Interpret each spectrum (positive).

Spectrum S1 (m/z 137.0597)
137.0596 100 precursor
122.0362 19 C7H6O2+•
121.0884 3
119.0488 1 C8H7O+ (loss of H2O)
114.9706 1
109.0646 1 C7H9O+ (loss of CO)
108.0886 7
107.0853 1
107.0496 1 C7H7O+ (loss of CH2O)
96.0442 4
95.0853 1
95.0487 1 C6H7O+ (loss of C2H2O)
94.0731 9
94.0411 5 C6H6O+•
93.0699 5 C7H9+ (loss of CO2)
92.0576 1
91.0542 7 C7H7+ (loss of CH2O2)
82.0733 1
81.0700 3 C6H9+ (loss of C2O2)
80.0577 6
79.0543 5 C6H7+ (loss of C2H2O2)
69.0337 1 C4H5O+ (loss of C4H4O)
68.0578 1
67.0545 5 C5H7+ (loss of C3H2O2)
55.0546 1 C4H7+ (loss of C4H2O2)
Best ion formula, uncertain: C8H9O2+. Eluted at 2.7 min.

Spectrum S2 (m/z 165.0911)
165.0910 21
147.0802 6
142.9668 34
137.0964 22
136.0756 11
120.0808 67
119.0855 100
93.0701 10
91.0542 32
Precursor loses CO to 137.0964, CH2O2 to 119.0855. Fragments with one fitting formula: 137.0964 C9H13O+, 136.0756 C8H10NO+, 120.0808 C8H10N+, 119.0855 C9H11+, 93.0701 C7H9+, 91.0542 C7H7+. Often a marker: 120.0808 (phenylalanine immonium), 91.0542 (benzyl or tropylium); isomers are possible. No confident formula. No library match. Eluted at 2.7 min.

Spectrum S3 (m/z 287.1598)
287.1612 59 precursor
269.1483 11
251.1385 8 C13H19N2O3+ (loss of 2 H2O)
177.8949 7
121.9982 6
85.0396 100 C3H5N2O+
84.0808 7 C5H10N+
60.0356 6
Ion C13H23N2O5+, likely [M+H]+ of C13H22N2O5; structure open. Eluted at 2.6 min.
Ranked candidates for C13H22N2O5 [M+H]+: O=C(O)CCCCCCCC(C(=O)O)C1CNC(=O)N1 (in silico): 0.13; none of these: 0.87

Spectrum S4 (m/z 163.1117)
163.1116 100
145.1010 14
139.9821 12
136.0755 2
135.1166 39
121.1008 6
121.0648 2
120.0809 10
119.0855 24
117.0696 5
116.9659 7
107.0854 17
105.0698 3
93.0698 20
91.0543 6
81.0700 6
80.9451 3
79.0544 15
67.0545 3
Precursor loses H2O to 145.1010, CO to 135.1166, C2H2O to 121.1008, C2H6O to 117.0696. Ranked ion formulas (unconfirmed): C11H15O+ (74% of fragment height). Under C11H15O+: peaks explained: 145.1010 C11H13+, 135.1166 C10H15+, 121.1008 C9H13+, 121.0648 C8H9O+, 119.0855 C9H11+, 117.0696 C9H9+, 107.0854 C8H11+, 105.0698 C8H9+, 93.0698 C7H9+, 91.0543 C7H7+, 81.0700 C6H9+, 79.0544 C6H7+, 67.0545 C5H7+. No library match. Eluted at 2.7 min.

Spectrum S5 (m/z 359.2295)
228.1342 20 C10H18N3O3+ (loss of C6H13NO2)
200.1395 85 C9H18N3O2+ (loss of C7H13NO3)
183.1124 22 C9H15N2O2+ (loss of C7H16N2O3)
182.9287 6
155.1180 12 C8H15N2O+
141.1024 7 C7H13N2O+
129.1021 20 C6H13N2O+
128.0331 5
113.0866 5
98.0235 6 C4H4NO2+
94.8920 5
86.0965 100 C5H12N+
84.0810 5 C5H10N+
70.0654 21 C4H8N+
Tentatively Asn-Leu-Ile, CCC(C)C(NC(=O)C(CC(C)C)NC(=O)C(N)CC(N)=O)C(=O)O or a related isomer (C16H30N4O5, [M+H]+). Eluted at 2.6 min.

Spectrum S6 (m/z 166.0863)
142.9668 19
131.0486 4 C9H7O+ (loss of H2O + NH3)
121.0839 4
120.0807 100 C8H10N+ (loss of CH2O2)
119.0853 10
102.9702 11
84.9598 58
Tentatively Phenylalanine, NC(Cc1ccccc1)C(=O)O (C9H11NO2, [M+H]+). Eluted at 2.7 min.
Ranked candidates for C9H11NO2 [M+H]+: Phenylalanine, NC(Cc1ccccc1)C(=O)O: 0.53; none of these: 0.47

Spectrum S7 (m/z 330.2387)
270.1800 22
231.1700 6 C11H23N2O3+ (loss of C5H9NO)
199.1433 27 C10H19N2O2+ (loss of C6H13NO2)
171.1492 67 C9H19N2O+ (loss of C7H13NO3)
86.0965 17 C5H12N+
84.0809 8 C5H10N+
72.0810 100 C4H10N+
70.0653 7 C4H8N+
Ion C16H32N3O4+, likely [M+H]+ of C16H31N3O4; structure open. Eluted at 2.6 min.
Ranked candidates for C16H31N3O4 [M+H]+: Val-Val-Leu, CC(C)CC(NC(=O)C(NC(=O)C(N)C(C)C)C(C)C)C(=O)O: 0.29; Val-Val-Ile, CCC(C)C(NC(=O)C(NC(=O)C(N)C(C)C)C(C)C)C(=O)O: 0.18; none of these: 0.53

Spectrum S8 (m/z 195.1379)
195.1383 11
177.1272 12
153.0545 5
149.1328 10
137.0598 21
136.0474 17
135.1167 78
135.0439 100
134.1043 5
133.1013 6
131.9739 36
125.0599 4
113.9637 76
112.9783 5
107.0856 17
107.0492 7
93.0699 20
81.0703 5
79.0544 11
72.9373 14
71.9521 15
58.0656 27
Ion C12H19O2+, likely [M+H]+ of C12H18O2; structure open. Eluted at 2.7 min.

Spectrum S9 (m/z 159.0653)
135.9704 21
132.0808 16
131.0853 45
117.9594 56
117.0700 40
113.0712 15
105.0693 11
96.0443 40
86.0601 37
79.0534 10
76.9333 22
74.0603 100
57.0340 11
Best ion formula, uncertain: C7H11O4+. This scan alone may not settle the call. Much of the strong signal is not assigned to this ion. Eluted at 2.7 min.

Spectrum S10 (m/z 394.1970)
357.9259 5
277.1172 9 C14H17N2O4+ (loss of C5H11NO2)
237.1207 11
231.1119 6 C13H15N2O2+ (loss of C6H13NO4)
229.1182 28 C10H17N2O4+ (loss of C9H11NO2)
201.1239 46 C9H17N2O3+ (loss of C10H11NO3)
166.0858 11 C9H12NO2+
146.9934 5
135.0606 4
120.0808 27 C8H10N+
114.0809 5
102.0548 21 C4H8NO2+
86.0965 11 C5H12N+
84.0445 7 C4H6NO+
72.0811 100 C4H10N+
70.0655 10 C4H8N+
60.0445 6 C2H6NO+
Tentatively Val-Glu-Phe, CC(C)C(N)C(=O)NC(CCC(=O)O)C(=O)NC(Cc1ccccc1)C(=O)O or a related isomer (C19H27N3O6, [M+H]+). Eluted at 2.6 min.
Ranked candidates for C19H27N3O6 [M+H]+: Val-Glu-Phe, CC(C)C(N)C(=O)NC(CCC(=O)O)C(=O)NC(Cc1ccccc1)C(=O)O: 0.70; none of these: 0.30

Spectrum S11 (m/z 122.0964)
122.0963 100 precursor
116.9660 2
107.0728 5 C7H9N+•
106.0729 1
105.0697 8 C8H9+ (loss of NH3)
103.0542 1
100.0243 1
99.0030 1
97.0074 4
95.0491 2
94.0733 1
94.0651 5 C6H8N+ (loss of C2H4)
93.0698 6 C7H9+ (loss of CH3N)
90.9472 1
88.0235 1
81.0701 1 C6H9+ (loss of C2H3N)
80.9454 1
79.0543 4 C6H7+ (loss of C2H5N)
79.0179 4
72.9375 1
67.0545 1 C5H7+ (loss of C3H5N)
56.9653 1
53.0390 1 C4H5+ (loss of C4H7N)
Ion C8H12N+, likely [M+H]+ of C8H11N; structure open. This scan alone may not settle the call. Eluted at 2.5 min.
Ranked candidates for C8H11N [M+H]+: Phenethylamine, NCCc1ccccc1: 0.13; 2,6-Xylidine, Cc1cccc(C)c1N: 0.05; none of these: 0.82

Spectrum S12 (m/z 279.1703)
279.1737 4
166.0865 6 C9H12NO2+ (loss of C6H11NO)
120.0806 100 C8H10N+ (loss of C7H13NO3)
86.0964 67 C5H12N+ (loss of C10H11NO3)
70.0654 17 C4H8N+
Tentatively H-Leu-Phe-OH, CC(C)CC(N)C(=O)NC(Cc1ccccc1)C(=O)O or a related isomer (C15H22N2O3, [M+H]+). Eluted at 2.7 min.
Ranked candidates for C15H22N2O3 [M+H]+: H-Leu-Phe-OH, CC(C)CC(N)C(=O)NC(Cc1ccccc1)C(=O)O: 0.52; H-Ile-Phe, CCC(C)C(N)C(=O)NC(Cc1ccccc1)C(=O)O: 0.06; none of these: 0.42

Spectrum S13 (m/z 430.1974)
265.1181 10 C13H17N2O4+ (loss of C9H11NO2)
238.1265 6
237.1232 100 C12H17N2O3+ (loss of C10H11NO3)
193.0971 6 C10H13N2O2+
192.1011 9 C11H14NO2+
166.0863 5 C9H12NO2+
136.0755 35 C8H10NO+
120.0808 5 C8H10N+
101.0708 18 C4H9N2O+
86.0964 12 C5H12N+
74.0603 6 C3H8NO+
[M+H]+ of C22H27N3O6; probably Thr-Tyr-Phe, CC(O)C(N)C(=O)NC(Cc1ccc(O)cc1)C(=O)NC(Cc1ccccc1)C(=O)O or a near isomer. Eluted at 2.7 min.
Ranked candidates for C22H27N3O6 [M+H]+: Thr-Tyr-Phe, CC(O)C(N)C(=O)NC(Cc1ccc(O)cc1)C(=O)NC(Cc1ccccc1)C(=O)O: 0.74; none of these: 0.26

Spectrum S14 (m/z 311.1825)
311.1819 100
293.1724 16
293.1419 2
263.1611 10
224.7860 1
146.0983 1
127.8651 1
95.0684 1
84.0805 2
Precursor loses H2O to 293.1724. Fragments with one fitting formula: 84.0805 C5H10N+. No confident formula. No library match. Eluted at 2.6 min.

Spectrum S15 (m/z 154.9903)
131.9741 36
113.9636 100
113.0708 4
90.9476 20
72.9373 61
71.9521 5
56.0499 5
Likely inorganic or metal-containing ion. Eluted at 2.6 min.

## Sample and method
Source: Rattus
Instrument: Q Exactive
Preparation in this study: Cecum samples analysed by C18 reversed-phase UHPLC on a Thermo Q Exactive, positive polarity LC-MS/MS, 5 uL injection.
Material: cecum
Method: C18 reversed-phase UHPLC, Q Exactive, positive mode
Data set: SEED - Rat Cecum
Accession: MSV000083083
